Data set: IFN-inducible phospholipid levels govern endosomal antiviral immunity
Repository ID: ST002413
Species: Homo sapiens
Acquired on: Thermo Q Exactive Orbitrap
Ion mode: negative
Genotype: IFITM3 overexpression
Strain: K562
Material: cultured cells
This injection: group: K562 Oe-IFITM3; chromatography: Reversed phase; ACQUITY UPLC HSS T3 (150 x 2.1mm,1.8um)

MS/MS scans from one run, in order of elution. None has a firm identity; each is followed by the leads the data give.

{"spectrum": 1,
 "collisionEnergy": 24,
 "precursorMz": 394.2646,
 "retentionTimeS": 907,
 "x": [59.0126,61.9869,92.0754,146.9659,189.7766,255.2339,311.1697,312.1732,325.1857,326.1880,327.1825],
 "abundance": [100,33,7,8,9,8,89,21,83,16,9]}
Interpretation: Tentative formulas, best first: C19H40NO5S- (score 0.09, explains 22%). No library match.

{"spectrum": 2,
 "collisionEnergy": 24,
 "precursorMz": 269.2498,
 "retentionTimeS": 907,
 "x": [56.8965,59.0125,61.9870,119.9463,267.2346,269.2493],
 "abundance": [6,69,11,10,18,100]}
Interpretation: Best ion formula, uncertain: C17H33O2-. (p = 0.64) The spectrum may be mixed.
Fragment ions: 59.0125 = C2H3O2-; 269.2493 = precursor

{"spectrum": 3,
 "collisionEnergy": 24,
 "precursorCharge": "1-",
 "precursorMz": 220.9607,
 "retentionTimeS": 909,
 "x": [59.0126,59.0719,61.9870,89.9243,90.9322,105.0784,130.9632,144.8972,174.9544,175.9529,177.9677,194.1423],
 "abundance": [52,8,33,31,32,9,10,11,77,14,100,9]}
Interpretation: Likely inorganic or metal-containing ion. (p = 0.80)

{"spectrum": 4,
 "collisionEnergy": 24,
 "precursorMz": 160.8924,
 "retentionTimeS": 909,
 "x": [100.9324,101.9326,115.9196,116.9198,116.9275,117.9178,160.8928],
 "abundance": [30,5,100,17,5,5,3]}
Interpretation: Likely inorganic or metal-containing ion. (p = 0.80) The spectrum may be mixed.

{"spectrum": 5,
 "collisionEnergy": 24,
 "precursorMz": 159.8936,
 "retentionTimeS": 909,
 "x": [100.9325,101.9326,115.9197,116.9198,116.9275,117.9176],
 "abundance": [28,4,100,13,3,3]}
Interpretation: Likely inorganic or metal-containing ion. (p = 0.80) The spectrum may be mixed.

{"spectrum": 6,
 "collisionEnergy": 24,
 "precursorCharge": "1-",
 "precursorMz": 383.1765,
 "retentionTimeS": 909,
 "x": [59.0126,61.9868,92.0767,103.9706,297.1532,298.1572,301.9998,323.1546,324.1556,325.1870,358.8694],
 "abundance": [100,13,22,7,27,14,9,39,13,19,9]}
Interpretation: Neutral losses: C2H4O2 to 323.1546. Tentative formulas, best first: C22H24FN2O3- (score 0.14, explains 75%). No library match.

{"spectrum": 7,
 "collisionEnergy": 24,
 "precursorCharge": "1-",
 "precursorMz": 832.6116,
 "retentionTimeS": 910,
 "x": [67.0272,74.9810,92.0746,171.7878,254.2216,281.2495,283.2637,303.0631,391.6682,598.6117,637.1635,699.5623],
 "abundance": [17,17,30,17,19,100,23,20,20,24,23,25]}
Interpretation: C45H87NO10P-; most likely C44H86NO8P as [M+HCOO]-. No structure assigned. (p = 0.74).
Fragment ions: 281.2495 = C18H33O2-; 283.2637 = C18H35O2-; 303.0631 = C12H16O7P-

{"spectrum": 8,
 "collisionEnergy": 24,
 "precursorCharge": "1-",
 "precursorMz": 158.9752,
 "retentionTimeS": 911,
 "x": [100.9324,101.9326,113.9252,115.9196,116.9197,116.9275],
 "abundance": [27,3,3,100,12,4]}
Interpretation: Likely inorganic or metal-containing ion. (p = 0.80)

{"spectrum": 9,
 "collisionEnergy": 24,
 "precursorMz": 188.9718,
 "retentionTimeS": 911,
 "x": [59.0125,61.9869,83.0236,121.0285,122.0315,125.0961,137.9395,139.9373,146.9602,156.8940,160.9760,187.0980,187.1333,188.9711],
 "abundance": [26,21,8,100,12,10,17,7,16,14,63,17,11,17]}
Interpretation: Neutral losses: CO to 160.9760, C2H2O to 146.9602. Formula: undetermined. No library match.

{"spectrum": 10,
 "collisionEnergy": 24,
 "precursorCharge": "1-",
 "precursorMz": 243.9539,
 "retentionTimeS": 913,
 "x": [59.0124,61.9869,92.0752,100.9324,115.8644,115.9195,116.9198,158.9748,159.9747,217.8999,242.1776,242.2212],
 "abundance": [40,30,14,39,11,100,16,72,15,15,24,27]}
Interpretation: Likely inorganic or metal-containing ion. (p = 0.80)

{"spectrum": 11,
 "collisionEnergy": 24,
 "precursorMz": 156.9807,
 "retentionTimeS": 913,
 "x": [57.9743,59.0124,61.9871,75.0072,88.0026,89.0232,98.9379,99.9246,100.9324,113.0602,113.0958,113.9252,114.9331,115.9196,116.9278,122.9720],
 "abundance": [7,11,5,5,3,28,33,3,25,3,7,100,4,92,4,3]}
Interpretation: Likely inorganic or metal-containing ion. (p = 0.80) The spectrum may be mixed.

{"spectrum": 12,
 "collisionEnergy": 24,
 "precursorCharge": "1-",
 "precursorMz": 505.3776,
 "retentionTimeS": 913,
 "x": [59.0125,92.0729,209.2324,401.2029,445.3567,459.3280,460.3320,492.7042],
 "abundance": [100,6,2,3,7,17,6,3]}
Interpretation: Formula: undetermined. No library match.

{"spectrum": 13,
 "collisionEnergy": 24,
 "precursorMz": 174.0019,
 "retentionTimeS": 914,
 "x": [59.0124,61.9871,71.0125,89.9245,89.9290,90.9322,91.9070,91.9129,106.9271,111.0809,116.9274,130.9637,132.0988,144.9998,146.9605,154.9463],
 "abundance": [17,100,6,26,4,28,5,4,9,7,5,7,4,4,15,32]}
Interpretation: Likely inorganic or metal-containing ion. (p = 0.80)

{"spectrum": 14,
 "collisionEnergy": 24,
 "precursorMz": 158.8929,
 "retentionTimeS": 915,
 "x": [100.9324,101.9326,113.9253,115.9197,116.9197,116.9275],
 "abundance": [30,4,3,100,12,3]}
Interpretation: Likely inorganic or metal-containing ion. (p = 0.80) The spectrum may be mixed.

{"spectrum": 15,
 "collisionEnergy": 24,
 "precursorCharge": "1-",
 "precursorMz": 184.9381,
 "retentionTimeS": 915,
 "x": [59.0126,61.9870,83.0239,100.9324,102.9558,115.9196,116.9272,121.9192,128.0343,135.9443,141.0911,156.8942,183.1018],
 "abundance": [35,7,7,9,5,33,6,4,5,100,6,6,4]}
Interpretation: Likely inorganic or metal-containing ion. (p = 0.80) The spectrum may be mixed.

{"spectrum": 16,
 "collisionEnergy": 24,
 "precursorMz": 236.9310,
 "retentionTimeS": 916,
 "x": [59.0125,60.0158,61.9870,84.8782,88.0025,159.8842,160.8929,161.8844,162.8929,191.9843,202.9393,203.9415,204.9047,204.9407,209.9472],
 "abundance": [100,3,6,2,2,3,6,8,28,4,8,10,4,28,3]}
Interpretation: Likely inorganic or metal-containing ion. (p = 0.80) The spectrum may be mixed.

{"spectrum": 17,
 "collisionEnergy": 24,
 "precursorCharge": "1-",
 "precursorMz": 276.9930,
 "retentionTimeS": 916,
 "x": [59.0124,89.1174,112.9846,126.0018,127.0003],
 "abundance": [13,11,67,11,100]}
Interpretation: Likely inorganic or metal-containing ion. This scan alone may not settle the call. (p = 0.78)

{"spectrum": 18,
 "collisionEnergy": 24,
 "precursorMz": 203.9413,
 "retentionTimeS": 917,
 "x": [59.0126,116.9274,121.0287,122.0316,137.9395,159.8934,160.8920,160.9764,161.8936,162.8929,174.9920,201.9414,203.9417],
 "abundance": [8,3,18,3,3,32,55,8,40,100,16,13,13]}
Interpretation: Likely inorganic or metal-containing ion. (p = 0.80)

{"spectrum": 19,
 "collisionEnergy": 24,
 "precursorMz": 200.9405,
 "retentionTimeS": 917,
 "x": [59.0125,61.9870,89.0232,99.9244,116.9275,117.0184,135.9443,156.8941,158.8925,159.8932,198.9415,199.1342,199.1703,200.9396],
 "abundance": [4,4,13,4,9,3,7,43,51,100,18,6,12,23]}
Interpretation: Likely inorganic or metal-containing ion. (p = 0.80)
